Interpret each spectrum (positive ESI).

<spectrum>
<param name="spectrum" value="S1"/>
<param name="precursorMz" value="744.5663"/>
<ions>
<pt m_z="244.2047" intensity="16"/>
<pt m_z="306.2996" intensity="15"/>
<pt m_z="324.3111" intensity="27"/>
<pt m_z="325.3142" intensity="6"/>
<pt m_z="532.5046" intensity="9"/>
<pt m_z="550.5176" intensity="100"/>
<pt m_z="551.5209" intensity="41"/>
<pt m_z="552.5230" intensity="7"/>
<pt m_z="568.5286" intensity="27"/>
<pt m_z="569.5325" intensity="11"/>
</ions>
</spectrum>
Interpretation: Best ion formula, uncertain: C41H78NO10+. Estimated probability 0.58. Retention time: 413 s.
Peaks:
- 244.2047 C17H26N+
- 532.5046 C35H66NO2+
- 550.5176 C35H68NO3+
- 568.5286 C35H70NO4+

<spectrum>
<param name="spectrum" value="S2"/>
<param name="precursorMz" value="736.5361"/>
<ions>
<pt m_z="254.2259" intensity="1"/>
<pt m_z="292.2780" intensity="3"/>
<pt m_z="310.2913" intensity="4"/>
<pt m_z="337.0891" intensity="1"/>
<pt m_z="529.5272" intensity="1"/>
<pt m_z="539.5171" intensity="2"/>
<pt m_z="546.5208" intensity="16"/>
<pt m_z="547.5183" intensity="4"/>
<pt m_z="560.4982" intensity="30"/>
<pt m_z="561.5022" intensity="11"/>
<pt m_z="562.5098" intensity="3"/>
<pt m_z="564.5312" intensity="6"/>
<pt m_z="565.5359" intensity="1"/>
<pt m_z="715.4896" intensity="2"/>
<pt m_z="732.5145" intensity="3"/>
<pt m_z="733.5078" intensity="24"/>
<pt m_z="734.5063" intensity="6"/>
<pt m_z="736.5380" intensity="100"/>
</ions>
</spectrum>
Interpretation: Best ion formula, uncertain: C40H75NNaO9+. This ion alone may not settle the call. Estimated probability 0.72. Retention time: 422 s.
Peaks:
- 560.4982 C34H67NNaO3+
- 736.5380 C40H75NNaO9+ precursor

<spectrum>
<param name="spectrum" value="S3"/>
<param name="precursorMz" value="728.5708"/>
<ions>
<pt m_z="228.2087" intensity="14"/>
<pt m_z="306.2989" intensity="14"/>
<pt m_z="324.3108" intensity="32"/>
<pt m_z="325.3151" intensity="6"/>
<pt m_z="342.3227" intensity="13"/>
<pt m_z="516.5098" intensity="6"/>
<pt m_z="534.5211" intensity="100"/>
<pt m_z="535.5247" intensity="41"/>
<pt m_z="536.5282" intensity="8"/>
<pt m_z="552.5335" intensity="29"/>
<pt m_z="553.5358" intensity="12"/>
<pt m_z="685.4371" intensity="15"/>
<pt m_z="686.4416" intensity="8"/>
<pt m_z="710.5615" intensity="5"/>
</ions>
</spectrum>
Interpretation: Best ion formula, uncertain: C41H78NO9+. Estimated probability 0.69. Retention time: 432 s.
Peaks:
- 516.5098 C35H66NO+
- 534.5211 C35H68NO2+
- 552.5335 C35H70NO3+
- 710.5615 C41H76NO8+ (loss of H2O)

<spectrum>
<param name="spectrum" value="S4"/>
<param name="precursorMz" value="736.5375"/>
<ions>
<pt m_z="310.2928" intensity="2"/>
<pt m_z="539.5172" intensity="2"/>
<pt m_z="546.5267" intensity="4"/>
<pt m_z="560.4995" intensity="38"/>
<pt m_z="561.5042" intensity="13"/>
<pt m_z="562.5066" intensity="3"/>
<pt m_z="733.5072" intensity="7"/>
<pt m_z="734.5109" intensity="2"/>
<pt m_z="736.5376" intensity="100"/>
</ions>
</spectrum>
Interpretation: Best ion formula, uncertain: C40H75NNaO9+. This ion alone may not settle the call. Estimated probability 0.76. Retention time: 419 s.
Peaks:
- 560.4995 C34H67NNaO3+
- 736.5376 C40H75NNaO9+ precursor

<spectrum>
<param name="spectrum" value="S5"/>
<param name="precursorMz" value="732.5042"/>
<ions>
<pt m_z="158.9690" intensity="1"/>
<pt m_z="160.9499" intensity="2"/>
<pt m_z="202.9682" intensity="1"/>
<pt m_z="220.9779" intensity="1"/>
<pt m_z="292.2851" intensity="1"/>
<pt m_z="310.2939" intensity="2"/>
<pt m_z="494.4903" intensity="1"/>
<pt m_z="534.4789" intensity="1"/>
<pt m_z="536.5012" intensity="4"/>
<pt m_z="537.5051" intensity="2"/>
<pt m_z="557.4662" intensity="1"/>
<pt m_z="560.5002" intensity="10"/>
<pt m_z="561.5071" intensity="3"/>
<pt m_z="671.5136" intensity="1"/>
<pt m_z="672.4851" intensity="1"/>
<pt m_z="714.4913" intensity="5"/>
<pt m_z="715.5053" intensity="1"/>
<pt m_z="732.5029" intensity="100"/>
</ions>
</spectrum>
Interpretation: Losses from the precursor: H2O to 714.4913, C2H4O2 to 672.4851. Retention time: 414 s.

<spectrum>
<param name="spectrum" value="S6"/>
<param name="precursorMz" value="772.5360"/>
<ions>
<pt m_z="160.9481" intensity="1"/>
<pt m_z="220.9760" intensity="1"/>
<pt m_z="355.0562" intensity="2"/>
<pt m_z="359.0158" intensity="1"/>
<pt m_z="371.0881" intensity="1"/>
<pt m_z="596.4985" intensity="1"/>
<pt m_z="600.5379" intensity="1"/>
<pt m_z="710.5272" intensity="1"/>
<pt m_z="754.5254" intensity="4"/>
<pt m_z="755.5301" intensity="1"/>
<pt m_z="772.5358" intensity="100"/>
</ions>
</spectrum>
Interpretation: Best ion formula, uncertain: C43H75NNaO9+. Estimated probability 0.68. Retention time: 432 s.
Peaks:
- 710.5272 C42H73NNaO6+ (loss of CH2O3)
- 754.5254 C43H73NNaO8+ (loss of H2O)
- 772.5358 C43H75NNaO9+ precursor

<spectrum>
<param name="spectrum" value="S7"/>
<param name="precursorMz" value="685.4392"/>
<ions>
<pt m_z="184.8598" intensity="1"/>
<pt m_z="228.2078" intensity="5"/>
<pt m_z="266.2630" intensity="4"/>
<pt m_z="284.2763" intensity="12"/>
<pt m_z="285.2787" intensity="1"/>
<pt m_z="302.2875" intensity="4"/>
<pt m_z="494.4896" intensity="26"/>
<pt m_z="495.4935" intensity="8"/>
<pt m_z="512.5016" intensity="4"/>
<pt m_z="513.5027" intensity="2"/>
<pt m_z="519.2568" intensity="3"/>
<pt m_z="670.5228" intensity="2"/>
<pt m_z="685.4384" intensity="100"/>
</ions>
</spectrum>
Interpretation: Best ion formula, uncertain: C42H63NaO4P+. This ion alone may not settle the call. Retention time: 420 s.

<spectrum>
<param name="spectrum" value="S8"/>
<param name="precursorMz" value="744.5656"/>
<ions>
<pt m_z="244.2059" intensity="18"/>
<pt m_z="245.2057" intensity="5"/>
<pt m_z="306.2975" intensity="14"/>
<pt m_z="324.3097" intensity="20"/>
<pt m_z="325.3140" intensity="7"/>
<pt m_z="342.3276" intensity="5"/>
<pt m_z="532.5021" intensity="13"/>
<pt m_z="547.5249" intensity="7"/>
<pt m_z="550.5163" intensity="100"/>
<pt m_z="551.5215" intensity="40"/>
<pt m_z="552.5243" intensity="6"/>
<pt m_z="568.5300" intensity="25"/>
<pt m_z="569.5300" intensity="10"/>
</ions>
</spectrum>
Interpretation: Best ion formula, uncertain: C41H78NO10+. Estimated probability 0.58. Retention time: 424 s.
Peaks:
- 244.2059 C17H26N+
- 547.5249 C40H67+
- 550.5163 C35H68NO3+
- 568.5300 C35H70NO4+
- 569.5300 C39H69O2+

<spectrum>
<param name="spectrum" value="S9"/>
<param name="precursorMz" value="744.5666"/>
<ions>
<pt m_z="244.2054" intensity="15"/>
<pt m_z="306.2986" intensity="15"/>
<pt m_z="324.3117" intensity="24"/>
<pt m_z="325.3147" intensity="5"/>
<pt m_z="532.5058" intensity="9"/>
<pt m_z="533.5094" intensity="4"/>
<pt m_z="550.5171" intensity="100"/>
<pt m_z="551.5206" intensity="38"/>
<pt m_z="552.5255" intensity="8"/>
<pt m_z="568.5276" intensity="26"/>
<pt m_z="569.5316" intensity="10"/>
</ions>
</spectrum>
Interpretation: Best ion formula, uncertain: C41H78NO10+. Estimated probability 0.58. Retention time: 415 s.
Peaks:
- 244.2054 C17H26N+
- 532.5058 C35H66NO2+
- 550.5171 C35H68NO3+
- 568.5276 C35H70NO4+

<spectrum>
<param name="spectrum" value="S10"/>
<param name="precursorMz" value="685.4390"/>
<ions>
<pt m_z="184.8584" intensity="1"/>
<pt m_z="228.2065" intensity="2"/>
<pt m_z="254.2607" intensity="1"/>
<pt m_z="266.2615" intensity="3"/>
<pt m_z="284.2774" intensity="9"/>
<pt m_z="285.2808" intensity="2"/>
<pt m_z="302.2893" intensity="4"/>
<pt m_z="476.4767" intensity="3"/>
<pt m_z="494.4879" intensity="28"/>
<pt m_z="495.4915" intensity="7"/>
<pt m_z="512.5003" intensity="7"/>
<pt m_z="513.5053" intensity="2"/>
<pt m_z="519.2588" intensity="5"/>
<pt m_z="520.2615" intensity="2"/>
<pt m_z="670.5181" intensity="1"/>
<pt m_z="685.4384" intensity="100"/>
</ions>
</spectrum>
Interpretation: Best ion formula, uncertain: C42H63NaO4P+. This ion alone may not settle the call. Retention time: 421 s.

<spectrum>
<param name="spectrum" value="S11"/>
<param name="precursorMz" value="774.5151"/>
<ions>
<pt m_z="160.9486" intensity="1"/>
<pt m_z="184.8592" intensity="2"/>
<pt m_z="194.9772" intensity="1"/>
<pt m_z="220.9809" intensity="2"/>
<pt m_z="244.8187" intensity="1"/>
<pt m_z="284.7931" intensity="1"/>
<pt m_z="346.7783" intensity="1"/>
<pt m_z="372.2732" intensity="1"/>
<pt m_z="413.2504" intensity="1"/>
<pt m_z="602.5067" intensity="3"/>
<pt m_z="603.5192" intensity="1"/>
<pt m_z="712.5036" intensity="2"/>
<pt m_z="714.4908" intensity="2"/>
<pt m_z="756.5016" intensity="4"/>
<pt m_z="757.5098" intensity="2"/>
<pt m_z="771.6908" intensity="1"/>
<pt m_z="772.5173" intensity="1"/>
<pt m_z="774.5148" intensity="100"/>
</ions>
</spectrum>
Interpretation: Losses from the precursor: H2O to 756.5016, C2H4O2 to 714.4908. Retention time: 408 s.

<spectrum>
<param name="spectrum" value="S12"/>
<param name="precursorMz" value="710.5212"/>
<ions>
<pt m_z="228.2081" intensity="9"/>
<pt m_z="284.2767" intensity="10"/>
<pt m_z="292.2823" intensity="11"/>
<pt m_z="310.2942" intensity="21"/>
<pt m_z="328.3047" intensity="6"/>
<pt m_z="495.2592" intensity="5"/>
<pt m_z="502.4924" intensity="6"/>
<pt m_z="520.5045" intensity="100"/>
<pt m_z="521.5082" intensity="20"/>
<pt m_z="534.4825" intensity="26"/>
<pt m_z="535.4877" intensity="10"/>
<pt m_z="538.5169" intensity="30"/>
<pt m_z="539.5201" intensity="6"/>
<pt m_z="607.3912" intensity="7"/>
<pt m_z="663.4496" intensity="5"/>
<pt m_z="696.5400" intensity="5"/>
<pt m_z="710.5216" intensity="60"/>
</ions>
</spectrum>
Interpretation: Ion C38H73NNaO9+, likely [M+Na]+ of C38H73NO9; structure open. This ion alone may not settle the call. Estimated probability 0.90. Retention time: 418 s.
Peaks:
- 502.4924 C32H65NNaO+
- 534.4825 C32H65NNaO3+
- 538.5169 C34H68NO3+
- 710.5216 C38H73NNaO9+ precursor

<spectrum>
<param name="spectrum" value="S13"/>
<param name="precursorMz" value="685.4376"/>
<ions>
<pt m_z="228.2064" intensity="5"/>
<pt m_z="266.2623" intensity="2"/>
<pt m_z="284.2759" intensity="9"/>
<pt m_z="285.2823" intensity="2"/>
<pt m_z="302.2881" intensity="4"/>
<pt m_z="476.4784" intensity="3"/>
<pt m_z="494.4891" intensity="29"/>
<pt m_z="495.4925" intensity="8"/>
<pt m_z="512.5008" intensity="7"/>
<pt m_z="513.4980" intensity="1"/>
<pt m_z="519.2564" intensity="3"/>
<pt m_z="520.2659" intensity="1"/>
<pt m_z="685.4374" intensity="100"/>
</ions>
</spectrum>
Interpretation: Best ion formula, uncertain: C42H63NaO4P+. This ion alone may not settle the call. Retention time: 423 s.

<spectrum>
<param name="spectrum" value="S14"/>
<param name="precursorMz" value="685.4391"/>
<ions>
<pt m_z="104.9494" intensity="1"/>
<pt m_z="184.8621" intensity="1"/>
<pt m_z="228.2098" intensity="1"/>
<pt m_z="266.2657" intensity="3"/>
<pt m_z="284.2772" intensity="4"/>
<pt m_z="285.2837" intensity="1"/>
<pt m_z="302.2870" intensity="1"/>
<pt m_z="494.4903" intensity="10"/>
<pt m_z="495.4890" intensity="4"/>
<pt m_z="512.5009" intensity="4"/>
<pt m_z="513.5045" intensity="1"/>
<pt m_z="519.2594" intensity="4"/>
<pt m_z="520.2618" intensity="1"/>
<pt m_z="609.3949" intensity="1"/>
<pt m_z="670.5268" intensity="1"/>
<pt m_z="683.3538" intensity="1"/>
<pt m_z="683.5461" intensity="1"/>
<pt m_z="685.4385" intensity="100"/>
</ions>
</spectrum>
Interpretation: Best ion formula, uncertain: C42H63NaO4P+. This ion alone may not settle the call. Retention time: 427 s.

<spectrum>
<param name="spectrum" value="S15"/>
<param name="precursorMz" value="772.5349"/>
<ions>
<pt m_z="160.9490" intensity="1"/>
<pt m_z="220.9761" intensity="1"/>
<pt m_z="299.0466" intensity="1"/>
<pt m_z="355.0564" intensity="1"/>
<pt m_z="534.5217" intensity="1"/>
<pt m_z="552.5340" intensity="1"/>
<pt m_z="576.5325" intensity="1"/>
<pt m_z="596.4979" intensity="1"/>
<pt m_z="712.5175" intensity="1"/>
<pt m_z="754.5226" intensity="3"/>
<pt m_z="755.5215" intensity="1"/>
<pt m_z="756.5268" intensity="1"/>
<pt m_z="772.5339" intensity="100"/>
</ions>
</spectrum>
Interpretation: Best ion formula, uncertain: C43H75NNaO9+. Estimated probability 0.68. Retention time: 430 s.
Peaks:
- 552.5340 C35H70NO3+
- 754.5226 C43H73NNaO8+ (loss of H2O)
- 772.5339 C43H75NNaO9+ precursor

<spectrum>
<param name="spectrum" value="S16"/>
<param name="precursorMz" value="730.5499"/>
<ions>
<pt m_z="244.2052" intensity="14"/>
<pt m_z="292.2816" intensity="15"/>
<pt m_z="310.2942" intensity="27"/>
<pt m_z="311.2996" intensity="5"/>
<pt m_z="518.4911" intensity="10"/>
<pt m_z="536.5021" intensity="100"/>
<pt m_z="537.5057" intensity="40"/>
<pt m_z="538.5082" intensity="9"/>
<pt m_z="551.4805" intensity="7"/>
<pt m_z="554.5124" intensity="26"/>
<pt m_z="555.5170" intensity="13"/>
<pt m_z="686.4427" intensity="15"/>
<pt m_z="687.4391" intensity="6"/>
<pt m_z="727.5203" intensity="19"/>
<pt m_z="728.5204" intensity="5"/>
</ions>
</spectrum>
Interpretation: Ion C40H76NO10+, likely [M+H]+ of C40H75NO10; structure open. Estimated probability 0.83. Retention time: 408 s.
Candidates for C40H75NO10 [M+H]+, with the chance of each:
- CCCCCCC=CCCCCCCCCCC(O)C(COC1OC(C(=O)O)C(O)C(O)C1O)NC(=O)C(O)CCCCCCCCCCCC: 0.30
- none of these: 0.70
Peaks:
- 244.2052 C17H26N+
- 518.4911 C34H64NO2+
- 536.5021 C34H66NO3+
- 551.4805 C38H63O2+
- 554.5124 C34H68NO4+

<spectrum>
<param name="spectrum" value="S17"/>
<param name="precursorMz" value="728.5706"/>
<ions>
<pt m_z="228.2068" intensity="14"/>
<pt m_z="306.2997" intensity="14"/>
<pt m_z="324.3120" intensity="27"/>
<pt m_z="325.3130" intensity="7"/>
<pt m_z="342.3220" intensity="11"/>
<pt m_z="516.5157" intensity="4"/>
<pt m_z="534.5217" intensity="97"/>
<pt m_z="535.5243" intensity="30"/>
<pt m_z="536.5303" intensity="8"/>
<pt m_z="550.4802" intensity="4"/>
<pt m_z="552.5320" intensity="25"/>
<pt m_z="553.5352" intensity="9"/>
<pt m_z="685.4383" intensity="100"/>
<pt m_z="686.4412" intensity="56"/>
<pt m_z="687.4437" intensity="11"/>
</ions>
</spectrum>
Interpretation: Best ion formula, uncertain: C41H78NO9+. Some main peaks are unassigned, so the spectrum may be mixed. Retention time: 436 s.

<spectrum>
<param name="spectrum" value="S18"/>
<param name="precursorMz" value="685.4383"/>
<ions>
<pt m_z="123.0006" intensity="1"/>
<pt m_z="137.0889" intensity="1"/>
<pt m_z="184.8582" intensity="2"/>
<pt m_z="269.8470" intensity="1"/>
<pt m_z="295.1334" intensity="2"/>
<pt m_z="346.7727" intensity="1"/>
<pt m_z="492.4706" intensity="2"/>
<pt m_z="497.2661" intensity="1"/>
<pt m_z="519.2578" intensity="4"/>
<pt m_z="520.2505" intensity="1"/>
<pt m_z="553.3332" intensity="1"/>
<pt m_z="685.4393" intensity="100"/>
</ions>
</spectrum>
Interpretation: Best ion formula, uncertain: C42H63NaO4P+. This ion alone may not settle the call. Retention time: 408 s.

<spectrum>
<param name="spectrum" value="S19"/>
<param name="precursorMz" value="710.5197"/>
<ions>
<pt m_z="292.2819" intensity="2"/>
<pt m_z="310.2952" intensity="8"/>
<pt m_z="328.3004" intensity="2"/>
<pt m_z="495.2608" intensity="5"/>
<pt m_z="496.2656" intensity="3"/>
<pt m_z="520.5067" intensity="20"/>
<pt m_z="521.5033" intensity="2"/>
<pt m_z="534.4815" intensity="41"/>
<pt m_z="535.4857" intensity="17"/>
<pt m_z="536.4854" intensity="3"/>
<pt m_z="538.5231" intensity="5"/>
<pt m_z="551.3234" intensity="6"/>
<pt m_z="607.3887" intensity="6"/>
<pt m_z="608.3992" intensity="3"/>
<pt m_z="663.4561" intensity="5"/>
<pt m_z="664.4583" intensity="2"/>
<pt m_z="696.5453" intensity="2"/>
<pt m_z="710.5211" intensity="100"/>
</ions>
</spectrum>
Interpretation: Best ion formula, uncertain: C38H73NNaO9+. This ion alone may not settle the call. Estimated probability 0.64. Retention time: 424 s.
Peaks:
- 328.3004 C23H38N+
- 534.4815 C32H65NNaO3+
- 538.5231 C34H68NO3+
- 710.5211 C38H73NNaO9+ precursor

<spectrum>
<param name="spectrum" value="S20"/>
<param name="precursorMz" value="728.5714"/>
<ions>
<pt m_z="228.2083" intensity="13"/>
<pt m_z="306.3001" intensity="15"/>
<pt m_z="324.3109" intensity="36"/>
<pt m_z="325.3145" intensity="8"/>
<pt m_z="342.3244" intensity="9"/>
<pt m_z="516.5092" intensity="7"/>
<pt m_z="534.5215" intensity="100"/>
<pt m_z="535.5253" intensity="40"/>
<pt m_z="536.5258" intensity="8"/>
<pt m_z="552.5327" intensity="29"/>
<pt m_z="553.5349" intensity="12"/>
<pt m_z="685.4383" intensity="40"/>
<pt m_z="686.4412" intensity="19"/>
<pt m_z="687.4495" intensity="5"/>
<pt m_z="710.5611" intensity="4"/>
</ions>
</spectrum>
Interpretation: Best ion formula, uncertain: C41H78NO9+. Estimated probability 0.69. Retention time: 431 s.
Peaks:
- 534.5215 C35H68NO2+
- 552.5327 C35H70NO3+
- 710.5611 C41H76NO8+ (loss of H2O)

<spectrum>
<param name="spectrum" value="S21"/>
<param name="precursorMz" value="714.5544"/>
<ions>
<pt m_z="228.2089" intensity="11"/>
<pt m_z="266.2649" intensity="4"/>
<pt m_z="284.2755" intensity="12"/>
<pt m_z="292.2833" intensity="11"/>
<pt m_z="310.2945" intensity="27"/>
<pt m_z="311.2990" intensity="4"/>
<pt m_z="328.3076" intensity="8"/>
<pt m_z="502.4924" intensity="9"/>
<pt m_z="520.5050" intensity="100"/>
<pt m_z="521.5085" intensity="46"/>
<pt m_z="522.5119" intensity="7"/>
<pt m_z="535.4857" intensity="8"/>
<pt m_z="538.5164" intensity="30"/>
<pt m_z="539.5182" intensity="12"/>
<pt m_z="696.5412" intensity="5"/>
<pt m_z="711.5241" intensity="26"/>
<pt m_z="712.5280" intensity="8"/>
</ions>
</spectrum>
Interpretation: Best ion formula, uncertain: C40H76NO9+. Estimated probability 0.79. Retention time: 419 s.
Peaks:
- 520.5050 C34H66NO2+
- 535.4857 C38H63O+
- 538.5164 C34H68NO3+
- 696.5412 C40H74NO8+ (loss of H2O)

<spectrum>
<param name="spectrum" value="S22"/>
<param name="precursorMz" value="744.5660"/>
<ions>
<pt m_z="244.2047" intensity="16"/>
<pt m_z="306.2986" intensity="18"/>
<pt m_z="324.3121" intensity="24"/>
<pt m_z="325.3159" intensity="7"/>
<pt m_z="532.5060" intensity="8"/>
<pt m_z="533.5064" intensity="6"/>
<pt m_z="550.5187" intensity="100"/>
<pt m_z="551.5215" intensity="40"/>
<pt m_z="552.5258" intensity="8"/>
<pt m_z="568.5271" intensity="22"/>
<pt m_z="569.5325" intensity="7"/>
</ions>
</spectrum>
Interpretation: Best ion formula, uncertain: C41H78NO10+. Estimated probability 0.58. Retention time: 418 s.
Peaks:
- 244.2047 C17H26N+
- 532.5060 C35H66NO2+
- 533.5064 C39H65+
- 550.5187 C35H68NO3+
- 568.5271 C35H70NO4+

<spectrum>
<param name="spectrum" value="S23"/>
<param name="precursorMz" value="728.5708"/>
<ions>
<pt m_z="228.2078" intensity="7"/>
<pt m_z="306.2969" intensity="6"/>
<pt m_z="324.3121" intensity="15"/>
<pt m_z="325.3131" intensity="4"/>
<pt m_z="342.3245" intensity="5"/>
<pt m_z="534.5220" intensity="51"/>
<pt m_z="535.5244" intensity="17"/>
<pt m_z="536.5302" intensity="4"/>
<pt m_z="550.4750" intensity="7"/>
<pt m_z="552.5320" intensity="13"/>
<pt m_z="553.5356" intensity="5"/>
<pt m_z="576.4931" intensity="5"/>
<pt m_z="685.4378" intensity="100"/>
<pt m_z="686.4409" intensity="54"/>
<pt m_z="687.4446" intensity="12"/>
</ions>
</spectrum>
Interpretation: Best ion formula, uncertain: C41H78NO9+. Some main peaks are unassigned, so the spectrum may be mixed. Retention time: 438 s.

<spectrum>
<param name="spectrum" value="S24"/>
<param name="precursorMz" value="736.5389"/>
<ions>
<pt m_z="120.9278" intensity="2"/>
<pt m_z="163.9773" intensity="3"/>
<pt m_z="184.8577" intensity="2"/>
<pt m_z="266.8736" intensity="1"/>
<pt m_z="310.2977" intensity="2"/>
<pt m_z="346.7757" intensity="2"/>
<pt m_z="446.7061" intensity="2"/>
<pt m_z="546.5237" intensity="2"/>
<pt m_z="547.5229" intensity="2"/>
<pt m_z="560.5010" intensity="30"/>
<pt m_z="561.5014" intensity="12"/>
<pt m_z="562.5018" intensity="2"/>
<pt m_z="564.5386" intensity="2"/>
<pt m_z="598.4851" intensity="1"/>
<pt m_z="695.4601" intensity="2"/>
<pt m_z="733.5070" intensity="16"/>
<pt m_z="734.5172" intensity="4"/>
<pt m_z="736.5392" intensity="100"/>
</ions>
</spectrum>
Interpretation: Tentative formulas, best first: C42H74NO9+ (66% of fragment height). Losses from the precursor: C6H8O6 to 560.5010. Retention time: 427 s.

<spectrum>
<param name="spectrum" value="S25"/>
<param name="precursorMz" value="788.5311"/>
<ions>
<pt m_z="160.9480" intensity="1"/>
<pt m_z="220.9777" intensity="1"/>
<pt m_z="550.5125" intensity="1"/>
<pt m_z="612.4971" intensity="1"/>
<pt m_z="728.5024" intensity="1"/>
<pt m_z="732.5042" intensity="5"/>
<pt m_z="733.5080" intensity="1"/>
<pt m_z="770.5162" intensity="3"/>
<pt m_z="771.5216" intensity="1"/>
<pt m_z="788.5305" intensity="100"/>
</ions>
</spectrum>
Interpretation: Losses from the precursor: H2O to 770.5162, C6H8O6 to 612.4971. Retention time: 412 s.

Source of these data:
Organism or sample type: Xenorhabdus hominickii
MS platform: impact HD
This injection: setting: growth temperature 28 C; extract: water; strain: DSM 17903; medium: DSMZ medium 1
Dataset: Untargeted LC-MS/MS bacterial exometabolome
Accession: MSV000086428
